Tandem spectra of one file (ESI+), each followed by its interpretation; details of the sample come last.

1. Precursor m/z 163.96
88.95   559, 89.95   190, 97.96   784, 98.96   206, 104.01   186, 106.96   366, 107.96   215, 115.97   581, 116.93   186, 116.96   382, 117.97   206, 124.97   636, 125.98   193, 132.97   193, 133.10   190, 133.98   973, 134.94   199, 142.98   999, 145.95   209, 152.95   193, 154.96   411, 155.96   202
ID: Reads as inorganic or metal-containing ion. A better scan would help confirm this. It comes off at 162 s.

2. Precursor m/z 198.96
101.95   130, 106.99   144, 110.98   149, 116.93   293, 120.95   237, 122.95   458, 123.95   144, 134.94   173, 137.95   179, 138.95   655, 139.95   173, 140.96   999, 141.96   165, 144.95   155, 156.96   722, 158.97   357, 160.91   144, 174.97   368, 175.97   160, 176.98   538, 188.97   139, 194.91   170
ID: Reads as inorganic or metal-containing ion. It comes off at 95 s.

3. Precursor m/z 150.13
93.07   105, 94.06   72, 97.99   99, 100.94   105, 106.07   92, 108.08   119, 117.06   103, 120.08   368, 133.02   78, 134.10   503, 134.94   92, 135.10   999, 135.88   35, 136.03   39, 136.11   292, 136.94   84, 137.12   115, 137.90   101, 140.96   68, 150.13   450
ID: Tentative composition C10H16N+. A better scan would help confirm this. It comes off at 197 s.

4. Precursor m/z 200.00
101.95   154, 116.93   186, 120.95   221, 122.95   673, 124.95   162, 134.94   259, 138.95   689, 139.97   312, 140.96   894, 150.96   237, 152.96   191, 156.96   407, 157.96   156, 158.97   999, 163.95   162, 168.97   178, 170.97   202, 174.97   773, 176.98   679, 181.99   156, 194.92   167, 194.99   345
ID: Reads as inorganic or metal-containing ion. It comes off at 177 s.

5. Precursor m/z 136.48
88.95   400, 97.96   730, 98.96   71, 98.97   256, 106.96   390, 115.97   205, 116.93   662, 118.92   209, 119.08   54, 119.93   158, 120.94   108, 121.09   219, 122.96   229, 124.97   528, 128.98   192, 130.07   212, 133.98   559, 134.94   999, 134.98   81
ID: Reads as inorganic or metal-containing ion. It comes off at 125 s.

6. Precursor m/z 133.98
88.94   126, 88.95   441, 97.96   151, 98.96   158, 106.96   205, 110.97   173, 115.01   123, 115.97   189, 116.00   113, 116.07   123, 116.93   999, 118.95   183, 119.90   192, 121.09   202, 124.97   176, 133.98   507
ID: Reads as inorganic or metal-containing ion. A better scan would help confirm this. It comes off at 163 s.

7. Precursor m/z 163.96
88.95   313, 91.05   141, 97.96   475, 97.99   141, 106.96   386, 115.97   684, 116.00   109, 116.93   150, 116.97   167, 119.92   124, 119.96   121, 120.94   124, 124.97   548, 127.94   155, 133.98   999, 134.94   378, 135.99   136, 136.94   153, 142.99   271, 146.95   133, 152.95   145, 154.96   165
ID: Reads as inorganic or metal-containing ion. It comes off at 63 s.

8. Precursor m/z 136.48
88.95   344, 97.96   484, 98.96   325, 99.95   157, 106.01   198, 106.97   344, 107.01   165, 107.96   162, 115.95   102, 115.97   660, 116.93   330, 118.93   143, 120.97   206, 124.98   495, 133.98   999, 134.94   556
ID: Reads as inorganic or metal-containing ion. It comes off at 91 s.

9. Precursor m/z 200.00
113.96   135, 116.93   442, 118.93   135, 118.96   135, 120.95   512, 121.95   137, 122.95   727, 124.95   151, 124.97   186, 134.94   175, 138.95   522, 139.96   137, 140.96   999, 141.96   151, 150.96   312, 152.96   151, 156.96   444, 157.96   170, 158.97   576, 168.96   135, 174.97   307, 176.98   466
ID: Reads as inorganic or metal-containing ion. It comes off at 125 s.

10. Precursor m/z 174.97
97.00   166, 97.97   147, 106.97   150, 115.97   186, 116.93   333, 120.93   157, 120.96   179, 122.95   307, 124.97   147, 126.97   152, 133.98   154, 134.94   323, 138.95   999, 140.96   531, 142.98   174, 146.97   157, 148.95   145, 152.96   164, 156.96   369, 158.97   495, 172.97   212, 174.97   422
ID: Reads as inorganic or metal-containing ion. A better scan would help confirm this. It comes off at 125 s.

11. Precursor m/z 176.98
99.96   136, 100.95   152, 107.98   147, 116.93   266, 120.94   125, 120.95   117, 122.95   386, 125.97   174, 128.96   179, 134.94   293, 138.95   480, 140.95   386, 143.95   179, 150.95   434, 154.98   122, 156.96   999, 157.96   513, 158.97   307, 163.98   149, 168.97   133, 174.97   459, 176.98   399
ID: Reads as inorganic or metal-containing ion. A better scan would help confirm this. It comes off at 129 s.

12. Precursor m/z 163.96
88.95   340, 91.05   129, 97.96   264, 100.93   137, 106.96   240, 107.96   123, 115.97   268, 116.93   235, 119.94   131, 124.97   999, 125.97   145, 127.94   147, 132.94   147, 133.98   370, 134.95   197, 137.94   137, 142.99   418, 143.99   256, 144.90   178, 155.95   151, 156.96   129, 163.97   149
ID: Reads as inorganic or metal-containing ion. A better scan would help confirm this. It comes off at 131 s.

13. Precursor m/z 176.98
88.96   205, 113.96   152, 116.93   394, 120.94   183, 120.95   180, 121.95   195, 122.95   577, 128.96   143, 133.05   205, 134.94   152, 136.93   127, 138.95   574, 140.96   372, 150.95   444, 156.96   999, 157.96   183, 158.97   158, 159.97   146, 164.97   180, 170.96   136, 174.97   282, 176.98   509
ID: Reads as inorganic or metal-containing ion. It comes off at 69 s.

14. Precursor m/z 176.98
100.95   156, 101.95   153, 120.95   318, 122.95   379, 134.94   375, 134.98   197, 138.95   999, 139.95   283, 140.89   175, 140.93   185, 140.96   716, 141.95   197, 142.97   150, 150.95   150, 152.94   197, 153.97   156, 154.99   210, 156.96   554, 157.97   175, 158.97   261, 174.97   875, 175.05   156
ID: Reads as inorganic or metal-containing ion. A better scan would help confirm this. It comes off at 103 s.

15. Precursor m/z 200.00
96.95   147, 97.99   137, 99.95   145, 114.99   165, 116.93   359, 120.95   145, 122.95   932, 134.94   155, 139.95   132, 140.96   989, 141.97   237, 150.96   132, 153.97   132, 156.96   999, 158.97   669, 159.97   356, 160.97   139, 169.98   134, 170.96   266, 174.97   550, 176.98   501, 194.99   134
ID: Reads as inorganic or metal-containing ion. It comes off at 73 s.

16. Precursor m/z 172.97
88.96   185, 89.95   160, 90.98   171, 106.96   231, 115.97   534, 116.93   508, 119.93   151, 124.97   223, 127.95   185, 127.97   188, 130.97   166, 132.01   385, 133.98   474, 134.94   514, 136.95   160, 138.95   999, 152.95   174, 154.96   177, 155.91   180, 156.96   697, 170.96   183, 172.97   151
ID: Reads as inorganic or metal-containing ion. It comes off at 134 s.

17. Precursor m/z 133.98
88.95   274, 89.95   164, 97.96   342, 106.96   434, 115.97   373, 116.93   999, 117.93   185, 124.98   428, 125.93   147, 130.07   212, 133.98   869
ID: Reads as inorganic or metal-containing ion. It comes off at 96 s.

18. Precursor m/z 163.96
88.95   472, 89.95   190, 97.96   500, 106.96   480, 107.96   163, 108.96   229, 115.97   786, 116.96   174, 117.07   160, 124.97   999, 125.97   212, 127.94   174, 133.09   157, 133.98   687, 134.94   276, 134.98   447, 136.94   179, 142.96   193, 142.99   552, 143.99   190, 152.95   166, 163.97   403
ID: Reads as inorganic or metal-containing ion. It comes off at 96 s.

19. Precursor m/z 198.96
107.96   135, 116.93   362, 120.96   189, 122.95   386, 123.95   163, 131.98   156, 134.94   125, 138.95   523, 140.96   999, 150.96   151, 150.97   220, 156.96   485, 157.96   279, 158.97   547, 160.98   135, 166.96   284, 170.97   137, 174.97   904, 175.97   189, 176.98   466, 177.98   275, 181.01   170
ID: Reads as inorganic or metal-containing ion. It comes off at 61 s.

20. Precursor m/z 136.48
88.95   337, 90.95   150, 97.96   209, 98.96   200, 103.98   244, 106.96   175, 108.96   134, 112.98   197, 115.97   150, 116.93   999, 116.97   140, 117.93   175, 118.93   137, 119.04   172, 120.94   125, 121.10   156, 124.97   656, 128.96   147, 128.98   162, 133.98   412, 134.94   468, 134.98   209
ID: Reads as inorganic or metal-containing ion. A better scan would help confirm this. It comes off at 88 s.

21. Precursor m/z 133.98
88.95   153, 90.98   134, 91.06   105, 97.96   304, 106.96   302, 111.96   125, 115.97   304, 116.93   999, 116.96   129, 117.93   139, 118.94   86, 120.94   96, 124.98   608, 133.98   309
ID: Reads as inorganic or metal-containing ion. It comes off at 128 s.

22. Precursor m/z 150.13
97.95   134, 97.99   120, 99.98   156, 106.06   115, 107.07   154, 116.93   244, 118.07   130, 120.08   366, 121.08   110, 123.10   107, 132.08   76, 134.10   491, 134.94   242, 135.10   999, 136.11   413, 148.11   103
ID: Tentative composition C10H16N+. A better scan would help confirm this. It comes off at 61 s.

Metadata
Sample origin: Acropora yongei
Mass spectrometer: maXis
Material: coral tissue extract
Extract: 70% methanol
Method: C18 UPLC, positive ESI, maXis Q-TOF
Project: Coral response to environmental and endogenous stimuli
